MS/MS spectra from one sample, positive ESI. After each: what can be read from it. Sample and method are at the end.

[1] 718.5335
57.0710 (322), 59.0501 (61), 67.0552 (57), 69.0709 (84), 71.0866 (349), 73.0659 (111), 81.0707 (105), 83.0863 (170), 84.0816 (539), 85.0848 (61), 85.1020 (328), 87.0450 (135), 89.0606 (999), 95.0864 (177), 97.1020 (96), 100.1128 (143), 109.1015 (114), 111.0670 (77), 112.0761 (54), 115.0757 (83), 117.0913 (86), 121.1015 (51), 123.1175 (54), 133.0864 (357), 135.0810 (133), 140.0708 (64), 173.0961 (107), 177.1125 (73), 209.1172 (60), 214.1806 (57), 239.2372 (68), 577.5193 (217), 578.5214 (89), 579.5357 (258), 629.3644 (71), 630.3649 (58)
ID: By mass alone: 135.0810 C9H11O+, 133.0864 C6H13O3+, 123.1175 C9H15+, 121.1015 C9H13+, 117.0913 C6H13O2+, 115.0757 C6H11O2+, 112.0761 C6H10NO+, 111.0670 C4H7N4+, 109.1015 C8H13+, 100.1128 C6H14N+, 97.1020 C7H13+, 95.0864 C7H11+, 89.0606 C4H9O2+, 87.0450 C4H7O2+, 85.1020 C6H13+, 84.0816 C5H10N+, 83.0863 C6H11+, 81.0707 C6H9+. It comes off at 14.5 min.

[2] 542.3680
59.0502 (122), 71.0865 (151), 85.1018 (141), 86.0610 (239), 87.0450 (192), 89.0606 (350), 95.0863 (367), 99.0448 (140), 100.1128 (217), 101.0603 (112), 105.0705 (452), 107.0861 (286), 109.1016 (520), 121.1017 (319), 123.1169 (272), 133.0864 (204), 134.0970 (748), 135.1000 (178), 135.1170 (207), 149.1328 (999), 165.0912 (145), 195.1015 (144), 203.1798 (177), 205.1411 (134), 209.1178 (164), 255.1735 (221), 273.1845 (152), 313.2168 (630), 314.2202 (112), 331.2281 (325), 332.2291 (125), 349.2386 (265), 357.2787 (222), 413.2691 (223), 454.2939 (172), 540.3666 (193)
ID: By mass alone: 149.1328 C11H17+, 135.1170 C10H15+, 134.0970 C9H12N+, 133.0864 C6H13O3+, 123.1169 C9H15+, 121.1017 C9H13+, 109.1016 C8H13+, 107.0861 C8H11+, 105.0705 C8H9+, 101.0603 C5H9O2+, 100.1128 C6H14N+, 99.0448 C5H7O2+, 95.0863 C7H11+, 89.0606 C4H9O2+, 87.0450 C4H7O2+, 86.0610 C4H8NO+, 85.1018 C6H13+. It comes off at 14.5 min.

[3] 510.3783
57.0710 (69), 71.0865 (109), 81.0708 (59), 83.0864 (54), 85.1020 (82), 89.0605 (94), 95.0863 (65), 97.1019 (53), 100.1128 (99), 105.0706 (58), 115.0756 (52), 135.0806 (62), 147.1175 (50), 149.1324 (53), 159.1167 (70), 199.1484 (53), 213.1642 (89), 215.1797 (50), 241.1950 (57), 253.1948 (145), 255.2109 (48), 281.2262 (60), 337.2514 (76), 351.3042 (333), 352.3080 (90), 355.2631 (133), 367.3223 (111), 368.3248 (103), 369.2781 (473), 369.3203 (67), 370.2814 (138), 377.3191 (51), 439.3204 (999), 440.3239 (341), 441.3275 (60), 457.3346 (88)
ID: Likely formula C29H48O6 ([M+NH4]+, ion C29H52NO6+). It comes off at 14.5 min.

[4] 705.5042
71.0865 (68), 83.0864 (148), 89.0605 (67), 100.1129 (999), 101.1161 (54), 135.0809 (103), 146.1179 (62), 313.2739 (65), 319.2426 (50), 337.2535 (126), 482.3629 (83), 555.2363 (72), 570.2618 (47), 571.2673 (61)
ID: By mass alone: 146.1179 C7H16NO2+, 135.0809 C9H11O+, 100.1129 C6H14N+, 89.0605 C4H9O2+, 83.0864 C6H11+. Ranked ion formulas (unconfirmed): C40H69N2O8+ (score 0.32, explains 68%). It comes off at 14.5 min.

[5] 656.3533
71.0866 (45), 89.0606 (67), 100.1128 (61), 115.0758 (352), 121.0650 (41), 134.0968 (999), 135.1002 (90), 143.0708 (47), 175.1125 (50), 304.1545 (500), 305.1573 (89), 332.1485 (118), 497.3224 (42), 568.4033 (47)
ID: By mass alone: 134.0968 C9H12N+, 115.0758 C6H11O2+, 100.1128 C6H14N+, 89.0606 C4H9O2+. Ranked ion formulas (unconfirmed): C35H50N3O9+ (score 0.15, explains 85%). It comes off at 14.6 min.

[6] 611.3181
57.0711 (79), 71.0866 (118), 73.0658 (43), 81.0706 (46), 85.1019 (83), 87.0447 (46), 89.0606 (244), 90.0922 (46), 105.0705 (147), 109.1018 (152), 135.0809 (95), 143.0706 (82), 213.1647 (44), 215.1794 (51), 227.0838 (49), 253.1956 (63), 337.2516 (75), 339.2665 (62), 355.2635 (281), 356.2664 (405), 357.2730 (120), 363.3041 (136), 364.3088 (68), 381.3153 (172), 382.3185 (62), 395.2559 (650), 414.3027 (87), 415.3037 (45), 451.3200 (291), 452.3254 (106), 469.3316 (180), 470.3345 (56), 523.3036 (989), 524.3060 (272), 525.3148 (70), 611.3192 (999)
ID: By mass alone: 135.0809 C9H11O+, 109.1018 C8H13+, 105.0705 C8H9+, 89.0606 C4H9O2+, 85.1019 C6H13+. It comes off at 14.6 min.

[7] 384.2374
67.0552 (66, C5H7+), 69.0709 (100, C5H9+), 79.0551 (65, C6H7+), 81.0708 (999, C6H9+), 82.0741 (71), 83.0863 (86, C6H11+), 85.0656 (49, C5H9O+), 87.0448 (52, C4H7O2+), 93.0707 (205, C7H9+), 95.0863 (502, C7H11+), 96.0896 (41), 97.0656 (52, C6H9O+), 105.0705 (95, C8H9+), 107.0861 (796, C8H11+), 108.0895 (70), 109.1017 (128, C8H13+), 119.0858 (41, C9H11+), 121.1016 (341, C9H13+), 123.1175 (72, C9H15+), 135.1173 (225, C10H15+), 161.1326 (44, C12H17+), 163.1481 (452, C12H19+), 164.1517 (77)
ID: Ion formula probably C20H34NO6+. It comes off at 14.6 min.

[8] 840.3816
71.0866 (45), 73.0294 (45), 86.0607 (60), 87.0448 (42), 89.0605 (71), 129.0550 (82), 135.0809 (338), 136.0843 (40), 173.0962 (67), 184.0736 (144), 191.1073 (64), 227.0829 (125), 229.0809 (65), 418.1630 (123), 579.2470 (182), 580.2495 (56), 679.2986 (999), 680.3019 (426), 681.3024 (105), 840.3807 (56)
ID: By mass alone: 135.0809 C9H11O+, 129.0550 C6H9O3+, 89.0605 C4H9O2+, 86.0607 C4H8NO+. It comes off at 14.6 min.

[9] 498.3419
81.0706 (59, C6H9+), 87.0449 (114, C4H7O2+), 89.0605 (60), 95.0863 (46, C7H11+), 100.1127 (95), 105.0705 (69, C8H9+), 109.1015 (43, C8H13+), 215.1794 (53, C16H23+), 221.1548 (50, C14H21O2+), 247.1700 (47, C16H23O2+), 321.2582 (47, C24H33+ (C3H15NO7 lost)), 339.2685 (101, C24H35O+ (C3H13NO6 lost)), 357.2790 (999, C24H37O2+ (C3H11NO5 lost)), 358.2822 (280), 408.4202 (44)
ID: Likely formula C27H44O7 ([M+NH4]+, ion C27H48NO7+). Class: Steroids and steroid derivatives. It comes off at 14.6 min.

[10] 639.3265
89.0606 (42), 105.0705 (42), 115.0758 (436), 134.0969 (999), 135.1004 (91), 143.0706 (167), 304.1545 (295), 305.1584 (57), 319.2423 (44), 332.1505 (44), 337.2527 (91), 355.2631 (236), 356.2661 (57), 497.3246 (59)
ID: By mass alone: 134.0969 C9H12N+, 115.0758 C6H11O2+. It comes off at 14.6 min.

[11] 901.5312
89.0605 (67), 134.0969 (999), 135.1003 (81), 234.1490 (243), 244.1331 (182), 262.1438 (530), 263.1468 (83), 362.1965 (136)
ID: By mass alone: 134.0969 C9H12N+, 89.0605 C4H9O2+. It comes off at 14.6 min.

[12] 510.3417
57.0710 (132, C4H9+), 69.0708 (56, C5H9+), 71.0865 (189, C5H11+), 81.0707 (82, C6H9+), 83.0866 (95, C6H11+), 85.1020 (126, C6H13+), 87.0448 (190, C4H7O2+), 89.0606 (191), 95.0865 (100, C7H11+), 97.1019 (89, C7H13+), 100.1129 (354), 105.0704 (70, C8H9+), 107.0862 (59, C8H11+), 109.1017 (61, C8H13+), 115.0759 (82, C6H11O2+), 121.1015 (59, C9H13+), 134.1180 (54), 135.0808 (161, C9H11O+), 147.1163 (64), 149.1326 (62, C11H17+), 161.1328 (54, C12H17+), 213.1645 (78, C16H21+), 227.1427 (79), 241.1949 (59, C18H25+), 253.1961 (87, C19H25+), 319.2435 (89), 337.2529 (140), 351.3048 (180, C26H39+ (C2H9NO7 lost)), 355.2623 (59), 357.2786 (67, C24H37O2+ (C4H11NO5 lost)), 367.3223 (255, C23H43O3+ (C5H5NO4 lost)), 368.3246 (166), 369.2785 (999, C25H37O2+ (C3H11NO5 lost)), 370.2820 (260), 439.3206 (380), 440.3234 (137)
ID: Ion formula probably C28H48NO7+. It comes off at 14.6 min.

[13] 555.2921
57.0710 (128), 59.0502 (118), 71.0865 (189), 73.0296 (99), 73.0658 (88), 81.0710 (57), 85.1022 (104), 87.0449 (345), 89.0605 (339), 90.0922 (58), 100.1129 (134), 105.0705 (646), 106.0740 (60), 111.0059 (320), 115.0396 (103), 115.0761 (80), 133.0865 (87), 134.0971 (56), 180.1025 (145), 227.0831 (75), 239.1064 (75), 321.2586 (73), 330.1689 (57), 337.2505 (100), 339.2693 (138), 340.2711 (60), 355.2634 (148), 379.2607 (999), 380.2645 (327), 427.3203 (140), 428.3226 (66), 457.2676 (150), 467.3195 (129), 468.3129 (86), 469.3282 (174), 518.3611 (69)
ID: Losses from the precursor: C6H8O6 to 379.2607. By mass alone: 134.0971 C9H12N+, 133.0865 C6H13O3+, 115.0761 C6H11O2+, 115.0396 C5H7O3+, 105.0705 C8H9+, 100.1129 C6H14N+, 90.0922 C4H12NO+, 89.0605 C4H9O2+, 87.0449 C4H7O2+, 85.1022 C6H13+. It comes off at 14.6 min.

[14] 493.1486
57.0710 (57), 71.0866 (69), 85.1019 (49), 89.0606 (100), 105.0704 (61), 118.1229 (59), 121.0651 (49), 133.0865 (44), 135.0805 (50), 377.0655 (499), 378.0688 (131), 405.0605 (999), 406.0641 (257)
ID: By mass alone: 118.1229 C6H16NO+, 105.0704 C8H9+, 89.0606 C4H9O2+. It comes off at 14.6 min.

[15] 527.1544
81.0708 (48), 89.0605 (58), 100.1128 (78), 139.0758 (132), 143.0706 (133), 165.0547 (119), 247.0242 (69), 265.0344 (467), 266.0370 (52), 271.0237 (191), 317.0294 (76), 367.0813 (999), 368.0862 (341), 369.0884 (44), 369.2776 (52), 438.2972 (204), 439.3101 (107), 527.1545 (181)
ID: By mass alone: 100.1128 C6H14N+, 89.0605 C4H9O2+. It comes off at 14.7 min.

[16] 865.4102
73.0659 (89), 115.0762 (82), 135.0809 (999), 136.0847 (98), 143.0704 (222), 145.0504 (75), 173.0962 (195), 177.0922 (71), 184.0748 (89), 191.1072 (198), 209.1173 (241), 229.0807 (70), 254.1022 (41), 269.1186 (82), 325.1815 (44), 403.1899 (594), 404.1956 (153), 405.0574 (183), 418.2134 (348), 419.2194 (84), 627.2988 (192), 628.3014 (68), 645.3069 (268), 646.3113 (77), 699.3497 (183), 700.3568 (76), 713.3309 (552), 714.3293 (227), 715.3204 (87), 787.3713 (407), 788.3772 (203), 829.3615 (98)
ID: By mass alone: 135.0809 C9H11O+, 115.0762 C6H11O2+. It comes off at 14.7 min.

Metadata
Sample origin: Fusarium fujikuroi
Instrument: Q Exactive
Sample: material: culture extract; treatment: conditioned medium of R. solanacearum GMI1000 (ralsolamycin producer); medium: high-nitrogen ICI medium (60 mM NH4NO3)
Data set: Fusarium
Keywords: Co-Culture 10% ICI 100% ICI
Accession: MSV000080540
